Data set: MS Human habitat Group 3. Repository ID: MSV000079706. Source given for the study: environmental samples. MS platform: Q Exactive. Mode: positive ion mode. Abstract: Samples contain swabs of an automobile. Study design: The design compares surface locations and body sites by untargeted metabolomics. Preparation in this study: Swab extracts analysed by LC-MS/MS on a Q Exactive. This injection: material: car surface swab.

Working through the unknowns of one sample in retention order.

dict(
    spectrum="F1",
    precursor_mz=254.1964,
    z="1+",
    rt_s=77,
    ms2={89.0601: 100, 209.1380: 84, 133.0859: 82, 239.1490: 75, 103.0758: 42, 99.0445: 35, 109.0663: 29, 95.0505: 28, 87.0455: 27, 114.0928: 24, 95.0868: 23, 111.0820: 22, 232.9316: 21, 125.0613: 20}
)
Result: Tentative composition C11H28NO5+.

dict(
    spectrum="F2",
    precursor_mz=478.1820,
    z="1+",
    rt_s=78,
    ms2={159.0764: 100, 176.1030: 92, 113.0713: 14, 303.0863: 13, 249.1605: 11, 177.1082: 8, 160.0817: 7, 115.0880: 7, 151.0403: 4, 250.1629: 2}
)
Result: Small ions: 159.0764 C6H11N2O3+, 113.0713 C5H9N2O+.

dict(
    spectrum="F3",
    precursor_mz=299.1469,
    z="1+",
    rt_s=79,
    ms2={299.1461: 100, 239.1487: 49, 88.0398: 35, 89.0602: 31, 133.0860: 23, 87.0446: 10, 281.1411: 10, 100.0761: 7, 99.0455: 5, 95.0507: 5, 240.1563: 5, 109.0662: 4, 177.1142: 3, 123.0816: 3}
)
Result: Tentative composition C13H24NaO6+. This scan alone may not settle the call.
Annotated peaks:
- 87.0446 = C4H7O2+
- 89.0602 = C4H9O2+
- 239.1487 = C10H23O6+ loss of C3HNa
- 299.1461 = precursor

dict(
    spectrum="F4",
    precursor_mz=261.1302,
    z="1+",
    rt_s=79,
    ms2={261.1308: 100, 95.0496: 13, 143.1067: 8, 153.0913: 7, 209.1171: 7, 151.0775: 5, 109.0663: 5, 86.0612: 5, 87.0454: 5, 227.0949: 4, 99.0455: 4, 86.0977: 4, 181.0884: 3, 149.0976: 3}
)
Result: Small ions: 95.0496 C6H7O+.

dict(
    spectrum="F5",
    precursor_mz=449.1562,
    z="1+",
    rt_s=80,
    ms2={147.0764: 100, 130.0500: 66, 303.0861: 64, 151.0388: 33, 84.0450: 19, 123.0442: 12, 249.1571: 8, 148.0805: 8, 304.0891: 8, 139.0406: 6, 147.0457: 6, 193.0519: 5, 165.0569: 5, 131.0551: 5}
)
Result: Ion C21H25N2O9+, likely [M+H]+ of C21H24N2O9; structure open.
Annotated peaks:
- 84.0450 = C4H6NO+
- 123.0442 = C7H7O2+
- 130.0500 = C5H8NO3+
- 147.0764 = C5H11N2O3+
- 151.0388 = C8H7O3+
- 303.0861 = C16H15O6+
Structure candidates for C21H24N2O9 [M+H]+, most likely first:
- NC(=O)CCC(NCc1c(O)cc(O)c2c1OC(c1ccc(O)c(O)c1)C(O)C2)C(=O)O (in silico): 0.15
- something else: 0.85

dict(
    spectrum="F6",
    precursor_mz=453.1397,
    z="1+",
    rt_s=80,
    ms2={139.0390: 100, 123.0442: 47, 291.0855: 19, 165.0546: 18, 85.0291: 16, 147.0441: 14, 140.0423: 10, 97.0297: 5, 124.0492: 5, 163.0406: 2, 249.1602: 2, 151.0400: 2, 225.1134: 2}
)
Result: Tentatively Catechin 7-O-glucopyranoside, OCC1OC(Oc2cc(O)c3c(c2)OC(c2ccc(O)c(O)c2)C(O)C3)C(O)C(O)C1O or a related isomer (C21H24O11, [M+H]+).
Annotated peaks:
- 85.0291 = C4H5O2+
- 123.0442 = C7H7O2+
- 139.0390 = C7H7O3+
- 147.0441 = C9H7O2+
- 165.0546 = C9H9O3+
Structure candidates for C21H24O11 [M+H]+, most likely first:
- Catechin 7-O-glucopyranoside, OCC1OC(Oc2cc(O)c3c(c2)OC(c2ccc(O)c(O)c2)C(O)C3)C(O)C(O)C1O: 0.50
- Catechin-5-O-glucoside, OCC1OC(Oc2cc(O)cc3c2CC(O)C(c2ccc(O)c(O)c2)O3)C(O)C(O)C1O: 0.17
- Catechin 4'-O-glucopyranoside, OCC1OC(Oc2ccc(C3Oc4cc(O)cc(O)c4CC3O)cc2O)C(O)C(O)C1O: 0.07
- Catechin 3'-glucoside, OCC1OC(Oc2cc(C3Oc4cc(O)cc(O)c4CC3O)ccc2O)C(O)C(O)C1O: 0.05
- something else: 0.21

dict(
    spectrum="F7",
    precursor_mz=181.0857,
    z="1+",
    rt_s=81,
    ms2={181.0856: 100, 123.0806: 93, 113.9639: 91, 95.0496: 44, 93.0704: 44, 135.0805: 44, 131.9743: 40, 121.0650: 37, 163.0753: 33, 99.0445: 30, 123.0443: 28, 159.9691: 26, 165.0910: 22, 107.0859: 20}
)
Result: Tentative composition C10H13O3+.
Annotated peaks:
- 93.0704 = C7H9+ loss of C3H4O3
- 95.0496 = C6H7O+ loss of C4H6O2
- 99.0445 = C5H7O2+ loss of C5H6O
- 107.0859 = C8H11+ loss of C2H2O3
- 121.0650 = C8H9O+ loss of C2H4O2
- 123.0443 = C7H7O2+ loss of C3H6O
- 163.0753 = C10H11O2+ loss of H2O
- 181.0856 = precursor

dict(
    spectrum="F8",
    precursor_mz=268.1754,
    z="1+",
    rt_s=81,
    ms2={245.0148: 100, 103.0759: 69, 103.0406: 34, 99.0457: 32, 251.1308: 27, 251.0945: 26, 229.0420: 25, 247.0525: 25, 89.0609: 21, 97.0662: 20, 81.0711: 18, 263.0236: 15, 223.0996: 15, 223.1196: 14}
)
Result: Tentative composition C11H26NO6+.

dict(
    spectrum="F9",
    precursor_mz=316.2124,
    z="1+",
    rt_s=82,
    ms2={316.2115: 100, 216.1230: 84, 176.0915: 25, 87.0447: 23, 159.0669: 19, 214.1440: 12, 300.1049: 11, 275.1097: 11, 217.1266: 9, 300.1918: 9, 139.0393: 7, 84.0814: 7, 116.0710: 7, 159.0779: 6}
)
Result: Tentatively COC(=O)CCC(=O)OCCN1C(C)(C)CC(O)CC1(C)C (C16H29NO5, [M+H]+).
Annotated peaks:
- 84.0814 = C5H10N+
- 87.0447 = C4H7O2+
- 116.0710 = C5H10NO2+
- 139.0393 = C7H7O3+
- 176.0915 = C7H14NO4+
- 214.1440 = C11H20NO3+
- 216.1230 = C10H18NO4+
- 316.2115 = precursor
Structure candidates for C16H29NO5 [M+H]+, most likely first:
- COC(=O)CCC(=O)OCCN1C(C)(C)CC(O)CC1(C)C: 0.62
- something else: 0.38

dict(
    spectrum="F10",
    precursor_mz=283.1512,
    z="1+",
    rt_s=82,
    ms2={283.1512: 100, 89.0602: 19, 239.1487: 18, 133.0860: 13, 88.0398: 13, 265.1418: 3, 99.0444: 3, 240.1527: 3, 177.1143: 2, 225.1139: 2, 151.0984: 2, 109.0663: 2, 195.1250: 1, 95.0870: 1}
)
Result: Tentative composition C13H24NaO5+. This scan alone may not settle the call.
Annotated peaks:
- 89.0602 = C4H9O2+
- 99.0444 = C5H7O2+
- 265.1418 = C13H22NaO4+ loss of H2O
- 283.1512 = precursor

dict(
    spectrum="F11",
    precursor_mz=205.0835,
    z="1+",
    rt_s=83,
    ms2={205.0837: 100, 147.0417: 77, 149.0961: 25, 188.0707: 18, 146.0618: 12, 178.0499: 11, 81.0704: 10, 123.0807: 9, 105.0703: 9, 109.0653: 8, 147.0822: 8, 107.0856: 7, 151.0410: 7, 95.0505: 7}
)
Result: Ion C10H14NaO3+, likely [M+Na]+ of C10H14O3; structure open. Another ion of the same compound would help confirm this.
Annotated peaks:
- 81.0704 = C6H9+
- 105.0703 = C8H9+
- 107.0856 = C8H11+ loss of C2H3NaO3
- 109.0653 = C7H9O+ loss of C3H5NaO2
- 147.0417 = C7H8NaO2+ loss of C3H6O
- 205.0837 = precursor

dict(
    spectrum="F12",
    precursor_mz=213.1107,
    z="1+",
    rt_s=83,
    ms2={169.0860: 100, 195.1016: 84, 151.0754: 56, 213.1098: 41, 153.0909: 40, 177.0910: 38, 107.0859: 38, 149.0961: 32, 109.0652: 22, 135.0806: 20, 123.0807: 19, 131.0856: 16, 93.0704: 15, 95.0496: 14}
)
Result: Mass differences fit H2O to 195.1016, 2 H2O to 177.0910, C2H4O2 to 153.0909, CH2O2 + H2O to 149.0961. Small ions: 149.0961 C10H13O+, 109.0652 C7H9O+, 107.0859 C8H11+, 95.0496 C6H7O+, 93.0704 C7H9+.

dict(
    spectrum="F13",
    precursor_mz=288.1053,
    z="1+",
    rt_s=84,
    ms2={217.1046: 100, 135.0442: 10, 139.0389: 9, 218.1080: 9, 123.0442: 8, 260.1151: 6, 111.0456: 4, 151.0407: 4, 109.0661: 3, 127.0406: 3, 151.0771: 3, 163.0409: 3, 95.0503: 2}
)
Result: Small ions: 123.0442 C7H7O2+. Candidate ion formulas, none certain: C16H18NO2S+ (35% of fragment height).

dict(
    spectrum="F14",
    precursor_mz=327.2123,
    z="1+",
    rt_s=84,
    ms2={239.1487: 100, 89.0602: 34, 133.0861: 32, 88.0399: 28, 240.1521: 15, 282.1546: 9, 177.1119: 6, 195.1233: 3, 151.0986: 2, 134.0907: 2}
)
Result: Ion C13H31N2O7+, likely [M+NH4]+ of C13H27NO7; structure open.
Annotated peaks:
- 88.0399 = C3H6NO2+
- 89.0602 = C4H9O2+
- 177.1119 = C8H17O4+
- 239.1487 = C10H23O6+ loss of C3H8N2O
- 282.1546 = C11H24NO7+ loss of C2H7N

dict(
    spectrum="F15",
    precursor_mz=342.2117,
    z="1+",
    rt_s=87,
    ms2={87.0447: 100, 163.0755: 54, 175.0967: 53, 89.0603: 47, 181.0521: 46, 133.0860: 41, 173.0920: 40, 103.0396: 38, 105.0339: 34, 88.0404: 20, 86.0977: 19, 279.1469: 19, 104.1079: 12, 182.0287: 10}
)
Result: Ion C14H32NO8+, likely [M+NH4]+ of C14H28O8; structure open.
Annotated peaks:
- 87.0447 = C4H7O2+
- 89.0603 = C4H9O2+
- 103.0396 = C4H7O3+
- 105.0339 = C7H5O+
- 163.0755 = C10H11O2+
- 175.0967 = C8H15O4+

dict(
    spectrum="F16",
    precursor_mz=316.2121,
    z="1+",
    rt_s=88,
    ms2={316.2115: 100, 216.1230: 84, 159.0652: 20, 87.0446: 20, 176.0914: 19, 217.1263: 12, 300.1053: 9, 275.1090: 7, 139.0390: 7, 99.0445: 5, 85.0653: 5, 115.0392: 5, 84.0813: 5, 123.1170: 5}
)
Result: Tentatively COC(=O)CCC(=O)OCCN1C(C)(C)CC(O)CC1(C)C (C16H29NO5, [M+H]+).
Annotated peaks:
- 84.0813 = C5H10N+
- 85.0653 = C5H9O+
- 87.0446 = C4H7O2+
- 99.0445 = C5H7O2+
- 115.0392 = C5H7O3+
- 123.1170 = C9H15+
- 139.0390 = C7H7O3+
- 159.0652 = C7H11O4+
- 176.0914 = C7H14NO4+
- 216.1230 = C10H18NO4+
- 316.2115 = precursor
Structure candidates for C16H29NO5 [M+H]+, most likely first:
- COC(=O)CCC(=O)OCCN1C(C)(C)CC(O)CC1(C)C: 0.61
- C=C(CC(=O)OC)OOCCN1C(C)(C)CC(O)CC1(C)C: 0.06
- COC(=O)CCC(=O)OCCN1C(C)(C)CCC(O)C1(C)C: 0.03
- something else: 0.30

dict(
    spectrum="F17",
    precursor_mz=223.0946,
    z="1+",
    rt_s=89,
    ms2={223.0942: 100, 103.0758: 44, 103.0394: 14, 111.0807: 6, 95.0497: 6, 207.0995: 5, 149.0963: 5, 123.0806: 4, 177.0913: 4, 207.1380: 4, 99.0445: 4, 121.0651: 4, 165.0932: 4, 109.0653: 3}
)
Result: Tentative composition C10H16NaO4+. This scan alone may not settle the call.
Annotated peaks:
- 95.0497 = C6H7O+
- 99.0445 = C5H7O2+
- 103.0394 = C4H7O3+
- 103.0758 = C5H11O2+
- 109.0653 = C7H9O+
- 111.0807 = C7H11O+
- 121.0651 = C8H9O+
- 149.0963 = C10H13O+ loss of H3NaO3
- 223.0942 = precursor

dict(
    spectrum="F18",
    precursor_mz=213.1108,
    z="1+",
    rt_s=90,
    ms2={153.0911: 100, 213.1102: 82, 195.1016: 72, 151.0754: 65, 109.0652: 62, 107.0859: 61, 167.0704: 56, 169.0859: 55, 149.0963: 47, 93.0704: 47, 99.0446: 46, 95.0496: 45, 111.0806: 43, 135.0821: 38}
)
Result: Mass differences fit H2O to 195.1016, C2H6O to 167.0704, C2H4O2 to 153.0911. Small ions: 149.0963 C10H13O+, 111.0806 C7H11O+, 109.0652 C7H9O+, 107.0859 C8H11+, 99.0446 C5H7O2+, 95.0496 C6H7O+, 93.0704 C7H9+.

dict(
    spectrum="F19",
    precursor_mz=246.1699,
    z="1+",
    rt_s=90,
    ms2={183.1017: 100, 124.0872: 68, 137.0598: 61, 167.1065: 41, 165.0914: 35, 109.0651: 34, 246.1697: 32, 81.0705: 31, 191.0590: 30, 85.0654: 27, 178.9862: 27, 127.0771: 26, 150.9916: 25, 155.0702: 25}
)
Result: Tentative composition C12H24NO4+.

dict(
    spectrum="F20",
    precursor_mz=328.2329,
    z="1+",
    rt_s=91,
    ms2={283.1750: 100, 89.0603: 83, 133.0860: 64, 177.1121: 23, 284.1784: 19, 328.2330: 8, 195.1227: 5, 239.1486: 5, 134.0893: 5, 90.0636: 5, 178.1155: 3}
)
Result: Tentatively CCOCCOCCOCCOCCOCCOCCO (C14H30O7, [M+NH4]+). Likely class: Organooxygen compounds.
Annotated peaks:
- 89.0603 = C4H9O2+
- 177.1121 = C8H17O4+
- 195.1227 = C8H19O5+
- 239.1486 = C10H23O6+ loss of C4H11NO
- 283.1750 = C12H27O7+ loss of C2H7N
- 328.2330 = precursor
Structure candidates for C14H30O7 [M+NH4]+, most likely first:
- CCOCCOCCOCCOCCOCCOCCO: 0.62
- something else: 0.38

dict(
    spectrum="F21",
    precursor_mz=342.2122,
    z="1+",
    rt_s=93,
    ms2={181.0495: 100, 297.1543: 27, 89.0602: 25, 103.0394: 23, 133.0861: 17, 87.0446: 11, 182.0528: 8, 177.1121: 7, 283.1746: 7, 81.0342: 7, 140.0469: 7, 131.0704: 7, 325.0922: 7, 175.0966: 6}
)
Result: Tentative composition C14H32NO8+.
Annotated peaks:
- 81.0342 = C5H5O+
- 87.0446 = C4H7O2+
- 89.0602 = C4H9O2+
- 103.0394 = C4H7O3+
- 131.0704 = C6H11O3+
- 175.0966 = C8H15O4+
- 177.1121 = C8H17O4+
- 181.0495 = C9H9O4+
- 297.1543 = C12H25O8+ loss of C2H7N

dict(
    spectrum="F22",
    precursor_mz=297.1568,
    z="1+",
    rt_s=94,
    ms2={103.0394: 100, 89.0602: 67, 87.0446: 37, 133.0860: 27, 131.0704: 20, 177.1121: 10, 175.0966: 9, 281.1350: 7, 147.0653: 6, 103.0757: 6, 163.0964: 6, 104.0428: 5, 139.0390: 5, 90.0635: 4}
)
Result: Likely magnesium adduct ion: MgC17H23NO2+.

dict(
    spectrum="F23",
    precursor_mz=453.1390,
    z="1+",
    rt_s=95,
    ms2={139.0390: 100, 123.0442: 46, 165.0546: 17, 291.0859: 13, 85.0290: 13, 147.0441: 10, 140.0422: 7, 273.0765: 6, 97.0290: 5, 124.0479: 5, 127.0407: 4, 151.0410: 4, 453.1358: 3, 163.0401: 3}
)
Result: Tentatively Catechin 7-O-glucopyranoside, OCC1OC(Oc2cc(O)c3c(c2)OC(c2ccc(O)c(O)c2)C(O)C3)C(O)C(O)C1O or a related isomer (C21H24O11, [M+H]+). Likely class: Flavonoids.
Annotated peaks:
- 85.0290 = C4H5O2+
- 97.0290 = C5H5O2+
- 123.0442 = C7H7O2+
- 139.0390 = C7H7O3+
- 147.0441 = C9H7O2+
- 165.0546 = C9H9O3+
- 273.0765 = C15H13O5+
- 291.0859 = C15H15O6+
- 453.1358 = precursor
Structure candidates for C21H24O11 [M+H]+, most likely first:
- Catechin 7-O-glucopyranoside, OCC1OC(Oc2cc(O)c3c(c2)OC(c2ccc(O)c(O)c2)C(O)C3)C(O)C(O)C1O: 0.50
- Catechin-5-O-glucoside, OCC1OC(Oc2cc(O)cc3c2CC(O)C(c2ccc(O)c(O)c2)O3)C(O)C(O)C1O: 0.17
- Catechin 4'-O-glucopyranoside, OCC1OC(Oc2ccc(C3Oc4cc(O)cc(O)c4CC3O)cc2O)C(O)C(O)C1O: 0.07
- Catechin 3'-glucoside, OCC1OC(Oc2cc(C3Oc4cc(O)cc(O)c4CC3O)ccc2O)C(O)C(O)C1O: 0.05
- something else: 0.21

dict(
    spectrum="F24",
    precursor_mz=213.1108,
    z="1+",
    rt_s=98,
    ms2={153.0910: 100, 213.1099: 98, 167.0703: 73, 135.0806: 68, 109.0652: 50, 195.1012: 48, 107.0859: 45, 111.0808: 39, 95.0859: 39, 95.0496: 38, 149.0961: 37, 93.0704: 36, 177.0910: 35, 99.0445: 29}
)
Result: Mass differences fit H2O to 195.1012, C2H6O to 167.0703, C2H4O2 to 153.0910, CH2O2 + H2O to 149.0961. Small ions: 149.0961 C10H13O+, 111.0808 C7H11O+, 109.0652 C7H9O+, 107.0859 C8H11+, 99.0445 C5H7O2+, 95.0859 C7H11+, 95.0496 C6H7O+, 93.0704 C7H9+.

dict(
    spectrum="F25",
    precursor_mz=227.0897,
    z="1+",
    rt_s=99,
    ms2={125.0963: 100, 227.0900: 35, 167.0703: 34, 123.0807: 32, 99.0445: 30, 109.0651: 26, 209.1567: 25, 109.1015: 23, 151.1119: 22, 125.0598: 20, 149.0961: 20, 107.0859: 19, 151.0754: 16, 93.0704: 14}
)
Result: Small ions: 151.1119 C10H15O+, 149.0961 C10H13O+, 125.0598 C7H9O2+, 99.0445 C5H7O2+.

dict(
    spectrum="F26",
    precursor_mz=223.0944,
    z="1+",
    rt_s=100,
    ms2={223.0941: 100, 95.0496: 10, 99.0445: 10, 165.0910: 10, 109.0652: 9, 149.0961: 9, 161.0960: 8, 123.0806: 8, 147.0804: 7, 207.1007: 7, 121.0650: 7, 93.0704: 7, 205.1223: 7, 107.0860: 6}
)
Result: Ion C10H16NaO4+, likely [M+Na]+ of C10H16O4; structure open.
Annotated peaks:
- 93.0704 = C7H9+
- 95.0496 = C6H7O+
- 99.0445 = C5H7O2+
- 107.0860 = C8H11+
- 109.0652 = C7H9O+
- 121.0650 = C8H9O+
- 147.0804 = C10H11O+ loss of H5NaO3
- 149.0961 = C10H13O+ loss of H3NaO3
- 165.0910 = C10H13O2+ loss of H3NaO2
- 223.0941 = precursor

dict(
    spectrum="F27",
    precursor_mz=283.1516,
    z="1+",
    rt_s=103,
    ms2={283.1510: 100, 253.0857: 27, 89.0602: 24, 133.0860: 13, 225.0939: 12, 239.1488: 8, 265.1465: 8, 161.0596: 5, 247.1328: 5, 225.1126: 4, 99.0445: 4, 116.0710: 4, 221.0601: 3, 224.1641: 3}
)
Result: Tentative composition C13H24NaO5+.

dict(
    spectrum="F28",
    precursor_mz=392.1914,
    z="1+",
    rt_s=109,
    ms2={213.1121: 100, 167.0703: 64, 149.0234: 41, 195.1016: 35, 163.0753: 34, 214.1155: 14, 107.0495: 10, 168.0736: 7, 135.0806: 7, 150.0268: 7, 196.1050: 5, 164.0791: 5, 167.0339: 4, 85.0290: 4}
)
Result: Tentatively Dihydrosyringin, COc1cc(CCCO)cc(OC)c1OC1OC(CO)C(O)C(O)C1O or a related isomer (C17H26O9, [M+NH4]+). Likely class: Organooxygen compounds.
Annotated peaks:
- 85.0290 = C4H5O2+
- 107.0495 = C7H7O+
- 149.0234 = C8H5O3+
- 163.0753 = C10H11O2+
- 167.0339 = C8H7O4+
- 167.0703 = C9H11O3+
- 195.1016 = C11H15O3+
- 213.1121 = C11H17O4+
Structure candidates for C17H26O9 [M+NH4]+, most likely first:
- Dihydrosyringin, COc1cc(CCCO)cc(OC)c1OC1OC(CO)C(O)C(O)C1O: 0.62
- something else: 0.38

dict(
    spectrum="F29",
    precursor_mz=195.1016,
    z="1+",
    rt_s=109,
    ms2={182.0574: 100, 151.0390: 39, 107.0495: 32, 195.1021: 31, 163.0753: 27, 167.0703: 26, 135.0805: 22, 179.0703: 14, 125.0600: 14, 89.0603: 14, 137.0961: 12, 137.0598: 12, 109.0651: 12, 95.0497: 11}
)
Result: Composition C11H15O3+; not identified further.
Annotated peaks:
- 95.0497 = C6H7O+
- 107.0495 = C7H7O+ loss of C4H8O2
- 109.0651 = C7H9O+ loss of C4H6O2
- 125.0600 = C7H9O2+ loss of C4H6O
- 137.0598 = C8H9O2+ loss of C3H6O
- 137.0961 = C9H13O+ loss of C2H2O2
- 151.0390 = C8H7O3+ loss of C3H8
- 163.0753 = C10H11O2+ loss of CH4O
- 167.0703 = C9H11O3+ loss of C2H4
- 179.0703 = C10H11O3+ loss of CH4
- 195.1021 = precursor
